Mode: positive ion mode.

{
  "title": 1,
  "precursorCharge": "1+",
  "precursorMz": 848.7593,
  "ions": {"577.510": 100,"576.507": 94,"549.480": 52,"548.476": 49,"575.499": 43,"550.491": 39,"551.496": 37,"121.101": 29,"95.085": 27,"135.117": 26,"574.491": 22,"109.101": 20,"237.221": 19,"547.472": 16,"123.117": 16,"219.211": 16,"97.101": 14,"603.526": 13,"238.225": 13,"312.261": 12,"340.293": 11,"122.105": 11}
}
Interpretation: Tentative composition C53H100NO6+. What was isolated is the M+2 isotope of that ion. RT = 1651 s

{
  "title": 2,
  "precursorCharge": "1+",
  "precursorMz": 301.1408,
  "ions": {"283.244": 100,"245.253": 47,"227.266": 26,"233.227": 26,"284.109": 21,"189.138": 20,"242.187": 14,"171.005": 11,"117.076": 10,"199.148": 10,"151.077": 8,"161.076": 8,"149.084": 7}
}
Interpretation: Tentative composition C16H22NaO4+. A better scan would help confirm this. Much of the strong signal is not assigned to this ion. RT = 1594 s

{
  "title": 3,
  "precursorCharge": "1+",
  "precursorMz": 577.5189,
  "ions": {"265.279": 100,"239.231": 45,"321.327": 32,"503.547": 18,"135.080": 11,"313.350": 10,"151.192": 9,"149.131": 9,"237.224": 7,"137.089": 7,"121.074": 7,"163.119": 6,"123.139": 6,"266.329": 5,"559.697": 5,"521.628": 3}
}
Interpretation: Tentative composition C37H69O4+. Much of the strong signal is not assigned to this ion. RT = 1570 s

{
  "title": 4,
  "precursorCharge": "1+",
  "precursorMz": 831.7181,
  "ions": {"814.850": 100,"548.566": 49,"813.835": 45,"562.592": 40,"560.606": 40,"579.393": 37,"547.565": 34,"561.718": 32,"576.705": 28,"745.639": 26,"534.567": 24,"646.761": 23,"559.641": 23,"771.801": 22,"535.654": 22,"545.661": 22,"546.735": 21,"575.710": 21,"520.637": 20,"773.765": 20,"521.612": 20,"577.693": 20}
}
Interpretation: Tentative composition C51H95N2O6+. Another ion of the same compound would help confirm this. RT = 1589 s

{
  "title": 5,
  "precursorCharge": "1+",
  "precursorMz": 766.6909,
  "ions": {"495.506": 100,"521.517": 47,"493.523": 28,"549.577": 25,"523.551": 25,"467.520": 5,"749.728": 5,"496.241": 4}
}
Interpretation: Tentative composition C47H92NO6+. A better scan would help confirm this. RT = 1617 s

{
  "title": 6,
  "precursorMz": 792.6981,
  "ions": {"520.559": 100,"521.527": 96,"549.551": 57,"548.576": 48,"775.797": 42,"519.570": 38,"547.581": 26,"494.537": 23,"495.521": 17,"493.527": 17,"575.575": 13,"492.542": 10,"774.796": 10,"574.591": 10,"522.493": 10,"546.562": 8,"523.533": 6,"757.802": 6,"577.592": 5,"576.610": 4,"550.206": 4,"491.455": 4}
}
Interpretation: Tentative composition C49H92NO6+. What was isolated is the M+2 isotope of that ion. Confidence 0.64. RT = 1580 s

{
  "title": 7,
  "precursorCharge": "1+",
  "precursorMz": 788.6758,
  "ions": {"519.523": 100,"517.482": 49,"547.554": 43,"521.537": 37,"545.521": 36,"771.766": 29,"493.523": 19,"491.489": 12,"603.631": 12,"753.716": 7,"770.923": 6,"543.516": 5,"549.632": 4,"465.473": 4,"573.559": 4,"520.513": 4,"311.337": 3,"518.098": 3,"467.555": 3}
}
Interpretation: Tentative composition C49H90NO6+. RT = 1573 s

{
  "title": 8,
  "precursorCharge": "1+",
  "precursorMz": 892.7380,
  "ions": {"547.524": [100, "C40H67+"],"875.814": 31,"621.571": 30,"311.268": 15,"548.159": 5,"293.194": 3,"595.628": 3}
}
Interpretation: The ion is C57H98NO6+. A better scan would help confirm this. Confidence 0.98. RT = 1600 s

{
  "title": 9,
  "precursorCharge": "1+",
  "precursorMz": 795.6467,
  "ions": {"541.520": [100, "C34H69O4+"],"569.542": 62,"515.511": 24,"567.533": [18, "C36H71O4+"],"595.550": 17,"513.485": 11,"519.538": 10,"543.512": 10,"542.490": 9,"547.535": 8,"570.516": 7,"597.602": 5,"493.471": 3}
}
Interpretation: Likely formula C49H88O6 ([M+Na]+, ion C49H88NaO6+). Likely class: Glycerolipids. A better scan would help confirm this. Confidence 0.86. RT = 1583 s

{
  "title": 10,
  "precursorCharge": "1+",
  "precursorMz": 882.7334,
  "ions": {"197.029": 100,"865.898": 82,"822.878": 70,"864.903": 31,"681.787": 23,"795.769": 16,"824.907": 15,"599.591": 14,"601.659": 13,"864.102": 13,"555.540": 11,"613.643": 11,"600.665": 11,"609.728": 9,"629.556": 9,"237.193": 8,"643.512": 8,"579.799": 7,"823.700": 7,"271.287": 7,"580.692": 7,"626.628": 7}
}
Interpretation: The ion is C59H96NO4+. A better scan would help confirm this. RT = 1580 s

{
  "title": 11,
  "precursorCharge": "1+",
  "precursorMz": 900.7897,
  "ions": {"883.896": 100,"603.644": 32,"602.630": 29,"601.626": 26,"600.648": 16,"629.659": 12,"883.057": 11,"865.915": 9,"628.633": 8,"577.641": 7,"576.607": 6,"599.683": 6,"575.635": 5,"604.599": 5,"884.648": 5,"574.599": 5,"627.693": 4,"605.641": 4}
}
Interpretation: Tentative composition C57H104NO6+. What was isolated is the M+2 isotope of that ion. RT = 1656 s

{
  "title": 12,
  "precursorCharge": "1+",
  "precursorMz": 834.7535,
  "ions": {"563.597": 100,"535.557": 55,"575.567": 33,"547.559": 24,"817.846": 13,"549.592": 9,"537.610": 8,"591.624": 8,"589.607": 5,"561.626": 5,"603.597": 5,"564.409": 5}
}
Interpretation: The ion is C52H100NO6+. A better scan would help confirm this. RT = 1654 s

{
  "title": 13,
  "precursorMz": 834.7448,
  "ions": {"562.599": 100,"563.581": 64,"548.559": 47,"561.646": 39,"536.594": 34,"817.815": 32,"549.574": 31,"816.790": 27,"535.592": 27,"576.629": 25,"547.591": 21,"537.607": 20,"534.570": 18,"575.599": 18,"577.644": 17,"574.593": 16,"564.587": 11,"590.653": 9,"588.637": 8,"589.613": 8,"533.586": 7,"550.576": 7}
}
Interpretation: Tentative composition C52H98NO6+. What was isolated is the M+2 isotope of that ion. RT = 1635 s

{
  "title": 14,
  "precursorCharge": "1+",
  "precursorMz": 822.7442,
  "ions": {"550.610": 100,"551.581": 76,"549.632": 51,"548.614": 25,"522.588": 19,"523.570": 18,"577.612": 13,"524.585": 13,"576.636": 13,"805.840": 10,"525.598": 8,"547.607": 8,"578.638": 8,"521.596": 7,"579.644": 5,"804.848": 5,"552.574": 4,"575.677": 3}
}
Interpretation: Tentative composition C51H98NO6+. What was isolated is the M+2 isotope of that ion. RT = 1652 s

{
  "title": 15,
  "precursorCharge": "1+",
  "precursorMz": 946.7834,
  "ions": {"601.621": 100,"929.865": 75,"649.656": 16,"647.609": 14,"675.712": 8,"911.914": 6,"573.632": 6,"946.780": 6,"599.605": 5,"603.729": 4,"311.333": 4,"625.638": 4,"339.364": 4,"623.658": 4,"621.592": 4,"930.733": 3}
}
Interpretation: Tentative composition C61H104NO6+. RT = 1631 s

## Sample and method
Sample origin: Homo sapiens
Instrument: LTQ Orbitrap Velos
Method: positive ion mode lipidomics, LC-MS/MS
Material: cultured cells (lipid extract)
Time: 72 h
Strain: Huh7 cell line
Treatment: vehicle (DMSO)
Project: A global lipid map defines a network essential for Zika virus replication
Tags: lipidomics, Zika virus
